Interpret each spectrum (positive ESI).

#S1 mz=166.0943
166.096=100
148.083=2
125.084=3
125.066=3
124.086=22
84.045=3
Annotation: Best ion formula, uncertain: C6H13N3NaO+. A better scan would help confirm this. RT 9.2 min.

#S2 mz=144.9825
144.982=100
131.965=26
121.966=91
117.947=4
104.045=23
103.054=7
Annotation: Best ion formula, uncertain: C5H2N2NaS+. A better scan would help confirm this. Some main peaks are unassigned, so the spectrum may be mixed. RT 9.5 min.

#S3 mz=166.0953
166.097=100 "precursor"
151.005=2
149.095=2 "C8H11N3+•"
149.064=1
138.097=1
126.981=1
125.094=2
124.086=15 "C6H10N3+ loss of C2H2O"
124.042=1
Annotation: C8H12N3O+; most likely C8H11N3O as [M+H]+. No structure assigned. RT 9.1 min.

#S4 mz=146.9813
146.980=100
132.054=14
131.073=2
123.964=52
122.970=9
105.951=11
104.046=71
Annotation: Likely inorganic or metal-containing ion. A better scan would help confirm this. RT 9.1 min.

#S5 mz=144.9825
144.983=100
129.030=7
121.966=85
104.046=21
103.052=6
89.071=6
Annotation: Best ion formula, uncertain: C5H2N2NaS+. Some main peaks are unassigned, so the spectrum may be mixed. RT 9.0 min.

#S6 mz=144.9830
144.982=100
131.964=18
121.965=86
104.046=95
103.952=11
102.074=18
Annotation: Ion formula C5H2N2NaS+; adduct and structure open. Some main peaks are unassigned, so the spectrum may be mixed. RT 9.0 min.

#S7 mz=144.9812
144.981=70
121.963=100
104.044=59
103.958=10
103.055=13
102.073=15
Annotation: Best ion formula, uncertain: C2H7ClO3P+. Some main peaks are unassigned, so the spectrum may be mixed. RT 8.9 min.

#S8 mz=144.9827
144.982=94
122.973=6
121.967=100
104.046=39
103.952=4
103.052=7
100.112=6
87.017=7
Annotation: Likely inorganic or metal-containing ion. RT 9.2 min.

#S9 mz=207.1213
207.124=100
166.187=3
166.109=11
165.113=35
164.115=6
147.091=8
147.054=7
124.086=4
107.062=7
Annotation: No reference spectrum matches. Formula: undetermined. Neutral losses: HNCO to 164.115. RT 8.9 min.

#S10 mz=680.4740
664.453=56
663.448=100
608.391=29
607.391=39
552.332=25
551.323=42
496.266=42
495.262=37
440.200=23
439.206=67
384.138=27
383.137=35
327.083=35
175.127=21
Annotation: Best ion formula, uncertain: C42H67NO4P+. A better scan would help confirm this. RT 9.8 min.

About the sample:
Sample origin: Homo sapiens
Instrument: maXis
Preparation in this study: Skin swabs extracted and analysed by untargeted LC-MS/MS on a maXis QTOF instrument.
Material: skin swab
Clinical group: psoriasis
Dataset: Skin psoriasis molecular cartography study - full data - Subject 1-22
Keywords: Skin, Psoriasis
